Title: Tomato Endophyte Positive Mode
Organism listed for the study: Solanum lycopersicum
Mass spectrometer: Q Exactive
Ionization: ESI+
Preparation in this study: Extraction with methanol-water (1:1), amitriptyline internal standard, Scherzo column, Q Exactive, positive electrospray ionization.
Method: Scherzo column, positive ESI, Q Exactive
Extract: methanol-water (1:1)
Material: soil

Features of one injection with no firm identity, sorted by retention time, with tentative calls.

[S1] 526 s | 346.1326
86.0061,"3" C3H4NS+ | 95.0130,"6" C5H3O2+ | 104.0166,"3" C3H6NOS+ | 155.0340,"4" C7H7O4+ | 156.0847,"5" C8H14NS+ | 174.0919,"4" C11H12NO+ | 226.0903,"3" C11H16NO2S+ | 286.1107,"33" C13H20NO4S+ | 328.1216,"31" C15H22NO5S+ | 346.1326,"100" C15H24NO6S+ (precursor)
Interpretation: Ion formula probably C15H24NO6S+. (p = 0.82)

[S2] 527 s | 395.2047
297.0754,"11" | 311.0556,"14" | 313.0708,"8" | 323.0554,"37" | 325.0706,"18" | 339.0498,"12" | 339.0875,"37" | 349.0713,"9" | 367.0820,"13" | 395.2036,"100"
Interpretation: Composition C19H32NaO7+; not identified further. Another ion of the same compound would help confirm this.

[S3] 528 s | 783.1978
287.0548,"19" C15H11O6+ | 299.0548,"100" C16H11O6+ | 311.0548,"16" C17H11O6+ | 329.0658,"64" C17H13O7+ | 341.0658,"16" C18H13O7+ | 395.0766,"22" C21H15O8+ | 413.0874,"60" C21H17O9+ | 601.1190,"14" C28H25O15+ | 619.1290,"13" C28H27O16+ | 637.1409,"25" C28H29O17+
Interpretation: Likely formula C34H38O21 ([M+H]+, ion C34H39O21+). (p = 0.85)

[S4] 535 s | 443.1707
229.0863,"13" C14H13O3+ | 248.0835,"11" C17H12O2+• | 291.1016,"16" C19H15O3+ | 319.0962,"11" | 323.1281,"12" C20H19O4+ | 330.1100,"11" C18H18O6+• | 337.1081,"10" C20H17O5+ | 351.1236,"19" C21H19O5+ | 368.1265,"18" C21H20O6+• | 383.1500,"100" C22H23O6+
Interpretation: Likely formula C24H26O8 ([M+H]+, ion C24H27O8+). (p = 0.71)

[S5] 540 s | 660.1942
152.0709,"37" C8H10NO2+ | 170.0815,"45" C8H12NO3+ | 287.0550,"39" C15H11O6+ | 299.0549,"100" C16H11O6+ | 315.0498,"38" C16H11O7+ | 327.0503,"38" C17H11O7+ | 329.0659,"92" C17H13O7+ | 339.0504,"35" C18H11O7+ | 413.0876,"98" C21H17O9+ | 452.0982,"40" C23H18NO9+
Interpretation: Ion formula probably C31H34NO15+. Another ion of the same compound would help confirm this. (p = 0.85)

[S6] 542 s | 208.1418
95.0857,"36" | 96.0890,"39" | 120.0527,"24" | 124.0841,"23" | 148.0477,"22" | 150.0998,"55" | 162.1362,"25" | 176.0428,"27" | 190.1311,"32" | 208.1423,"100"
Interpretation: Ion formula probably C13H19O2+. The selected precursor is its M+1 isotope peak.

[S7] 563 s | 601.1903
159.0420,"13" C8H8NaO2+ | 353.1370,"8" C19H22NaO5+ | 431.1895,"5" | 439.2682,"5" | 503.2470,"9" | 515.1901,"8" C25H32NaO10+ | 531.2409,"6" | 557.2004,"46" C27H34NaO11+ | 571.3085,"7" | 601.1907,"100" C28H34NaO13+ (precursor)
Interpretation: Likely formula C28H34O13 ([M+Na]+, ion C28H34NaO13+). (p = 0.89)

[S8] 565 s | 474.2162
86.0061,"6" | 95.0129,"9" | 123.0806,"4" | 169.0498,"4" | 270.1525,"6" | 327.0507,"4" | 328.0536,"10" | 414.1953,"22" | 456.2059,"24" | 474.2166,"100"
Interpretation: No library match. Formula: undetermined. Neutral losses: H2O to 456.2059, C2H4O2 to 414.1953. Low-mass fragments fit 123.0806 C8H11O+, 95.0129 C5H3O2+.

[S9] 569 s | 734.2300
140.0707,"45" C7H10NO2+ | 152.0708,"54" C8H10NO2+ | 244.1181,"100" C11H18NO5+ | 299.0547,"78" C16H11O6+ | 327.0501,"29" C17H11O7+ | 329.0654,"32" C17H13O7+ | 395.0769,"29" C21H15O8+ | 413.0874,"88" C21H17O9+ | 472.1241,"26" C23H22NO10+ | 526.1347,"25" C26H24NO11+
Interpretation: Likely formula C34H39NO17 ([M+H]+, ion C34H40NO17+). (p = 0.78)

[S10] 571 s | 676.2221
128.1071,"31" C7H14NO+ | 140.1071,"38" C8H14NO+ | 186.1127,"100" C9H16NO3+ | 299.0547,"40" C16H11O6+ | 315.0496,"38" C16H11O7+ | 316.0544,"19" | 329.0658,"39" C17H13O7+ | 331.0814,"65" C17H15O7+ | 332.0847,"44" | 413.0875,"34" C21H17O9+
Interpretation: Ion formula probably C32H38NO15+. (p = 0.56)

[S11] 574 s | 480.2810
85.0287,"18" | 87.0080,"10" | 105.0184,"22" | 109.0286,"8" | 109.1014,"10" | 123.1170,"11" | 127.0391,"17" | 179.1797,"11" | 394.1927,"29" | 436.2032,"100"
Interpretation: Ion formula probably C22H42NO10+.

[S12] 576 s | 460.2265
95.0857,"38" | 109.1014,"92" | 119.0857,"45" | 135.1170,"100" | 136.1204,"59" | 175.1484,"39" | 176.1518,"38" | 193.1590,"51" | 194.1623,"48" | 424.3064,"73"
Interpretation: [M+H]+ of C22H34O10; a weak lead is CC1=CC(=O)CC(C)(C)C1CCC(C)OC1OC(COC(=O)CC(=O)O)C(O)C(O)C1O or something close to it. The selected precursor is its M+1 isotope peak. (p = 0.54)

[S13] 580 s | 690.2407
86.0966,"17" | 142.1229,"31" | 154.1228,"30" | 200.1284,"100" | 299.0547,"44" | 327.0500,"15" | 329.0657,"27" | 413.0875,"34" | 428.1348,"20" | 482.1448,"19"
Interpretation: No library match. Ranked ion formulas (unconfirmed): C33H40NO15+ 0.68. If C33H40NO15+: fragments: 482.1448 C25H24NO9+, 428.1348 C22H22NO8+, 413.0875 C21H17O9+, 329.0657 C17H13O7+, 327.0500 C17H11O7+, 299.0547 C16H11O6+, 200.1284 C10H18NO3+, 154.1228 C9H16NO+.

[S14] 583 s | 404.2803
81.0702,"3" C6H9+ | 83.0494,"3" C5H7O+ | 86.0602,"3" C4H8NO+ | 91.0544,"2" C7H7+ | 132.0811,"2" C9H10N+ | 176.1072,"3" C11H14NO+ | 178.0866,"11" C10H12NO2+ | 362.2698,"12" C22H36NO3+ | 376.2489,"3" C22H34NO4+ | 404.2803,"100" C24H38NO4+ (precursor)
Interpretation: Likely formula C24H37NO4 ([M+H]+, ion C24H38NO4+). (p = 0.81)

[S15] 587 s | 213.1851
81.0338,"75" C5H5O+ | 81.0702,"19" C6H9+ | 85.0286,"62" C4H5O2+ | 95.0857,"29" C7H11+ | 97.1013,"21" C7H13+ | 109.0286,"100" | 111.1170,"30" C8H15+ | 121.1014,"30" | 127.0392,"58" | 139.1120,"29" C9H15O+
Interpretation: Composition C13H25O2+; not identified further. (p = 0.99)
